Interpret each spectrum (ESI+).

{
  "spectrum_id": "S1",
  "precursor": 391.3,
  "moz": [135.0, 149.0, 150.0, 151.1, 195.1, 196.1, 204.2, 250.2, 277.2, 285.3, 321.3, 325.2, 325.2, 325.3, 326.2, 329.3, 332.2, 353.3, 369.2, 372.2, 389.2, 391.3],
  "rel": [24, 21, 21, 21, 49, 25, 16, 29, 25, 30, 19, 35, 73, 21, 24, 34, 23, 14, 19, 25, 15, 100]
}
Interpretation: Ion formula probably C22H47O5+. This scan alone may not settle the call. Eluted at 456 s.

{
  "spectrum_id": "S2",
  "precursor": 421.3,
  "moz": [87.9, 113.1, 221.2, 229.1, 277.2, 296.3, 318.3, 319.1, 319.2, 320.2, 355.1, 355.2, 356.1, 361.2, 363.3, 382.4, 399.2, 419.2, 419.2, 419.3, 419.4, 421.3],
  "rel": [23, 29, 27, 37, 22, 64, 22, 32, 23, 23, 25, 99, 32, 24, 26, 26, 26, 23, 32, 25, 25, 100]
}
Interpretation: Composition C23H46N2NaO3+; not identified further. This ion alone may not settle the call. Eluted at 359 s.

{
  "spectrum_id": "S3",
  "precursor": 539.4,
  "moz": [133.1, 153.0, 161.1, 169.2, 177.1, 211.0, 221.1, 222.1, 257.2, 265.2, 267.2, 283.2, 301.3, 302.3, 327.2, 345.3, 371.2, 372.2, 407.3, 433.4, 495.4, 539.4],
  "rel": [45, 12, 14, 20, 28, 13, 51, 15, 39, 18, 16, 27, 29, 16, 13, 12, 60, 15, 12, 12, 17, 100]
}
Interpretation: Ion C28H59O9+, likely [M+H]+ of C28H58O9; structure open. Eluted at 409 s.
Chance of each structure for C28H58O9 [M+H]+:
49% Octaethylene glycol monododecyl ether, CCCCCCCCCCCCOCCOCCOCCOCCOCCOCCOCCOCCO
4% CCCCCCCCCCCCC(O)COCCOCCOCCOCCOCCOCCOCCO
3% CC(C)CC(C)CC(CC(C)C)OCCOCCOCCOCCOCCOCCOCCOCCO
44% something else

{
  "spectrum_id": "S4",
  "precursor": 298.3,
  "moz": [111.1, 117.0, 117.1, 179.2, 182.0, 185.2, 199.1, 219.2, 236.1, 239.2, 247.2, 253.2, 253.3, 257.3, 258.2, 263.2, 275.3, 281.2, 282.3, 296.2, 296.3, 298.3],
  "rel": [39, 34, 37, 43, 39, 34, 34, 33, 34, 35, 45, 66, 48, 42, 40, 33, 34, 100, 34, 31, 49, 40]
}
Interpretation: Ion formula probably C18H36NO2+. This scan alone may not settle the call. Eluted at 351 s.

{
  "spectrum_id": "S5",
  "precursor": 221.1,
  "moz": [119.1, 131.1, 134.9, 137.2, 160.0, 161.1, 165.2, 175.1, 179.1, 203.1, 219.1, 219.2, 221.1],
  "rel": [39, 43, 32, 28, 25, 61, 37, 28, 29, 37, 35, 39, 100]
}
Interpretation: Ion formula probably C13H17O3+. This scan alone may not settle the call. Eluted at 371 s.

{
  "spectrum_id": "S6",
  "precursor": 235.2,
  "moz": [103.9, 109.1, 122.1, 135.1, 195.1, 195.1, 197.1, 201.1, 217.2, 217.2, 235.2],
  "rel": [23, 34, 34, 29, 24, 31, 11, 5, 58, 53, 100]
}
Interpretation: Ion formula probably C16H27O+. Eluted at 418 s.

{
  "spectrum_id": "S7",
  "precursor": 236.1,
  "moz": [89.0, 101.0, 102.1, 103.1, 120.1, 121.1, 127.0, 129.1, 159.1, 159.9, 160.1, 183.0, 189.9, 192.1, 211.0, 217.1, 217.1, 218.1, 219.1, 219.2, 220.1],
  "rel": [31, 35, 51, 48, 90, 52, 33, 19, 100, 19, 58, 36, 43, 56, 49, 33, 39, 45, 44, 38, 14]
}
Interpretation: Ion formula probably C9H18NO6+. This ion alone may not settle the call. Eluted at 178 s.

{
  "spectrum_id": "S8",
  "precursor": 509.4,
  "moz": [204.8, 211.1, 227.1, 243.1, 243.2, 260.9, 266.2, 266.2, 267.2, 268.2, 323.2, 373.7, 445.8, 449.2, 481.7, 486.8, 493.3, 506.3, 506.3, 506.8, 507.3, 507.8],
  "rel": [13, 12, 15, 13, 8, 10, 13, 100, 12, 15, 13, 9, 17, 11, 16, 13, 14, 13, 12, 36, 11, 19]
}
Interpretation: Ion formula probably C28H58N2NaO4+. This ion alone may not settle the call. Eluted at 331 s.

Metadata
Organism or sample type: Homo sapiens
Acquired on: maXis
Preparation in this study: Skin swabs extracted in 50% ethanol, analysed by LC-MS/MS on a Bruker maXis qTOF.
Time: day 1
Material: facial skin swab
Data set: 3D molecular analysis of skin surface Time Course -man-Face. MS/MS Data
MassIVE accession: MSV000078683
